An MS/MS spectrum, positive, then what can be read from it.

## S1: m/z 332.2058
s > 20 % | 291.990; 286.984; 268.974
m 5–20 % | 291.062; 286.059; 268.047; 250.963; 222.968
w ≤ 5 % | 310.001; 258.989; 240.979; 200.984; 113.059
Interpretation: Tentative composition C16H30NO6+. A better scan would help confirm this. Much of the strong signal is not assigned to this ion. RT = 102 s

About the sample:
Source: Alternaria
Mass spectrometer: Q Exactive
Time: 3 weeks
Material: fungal culture extract
Extract: ethyl acetate
Method: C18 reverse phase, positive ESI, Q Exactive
Study: Chemical and Genetic Fungal Diversity
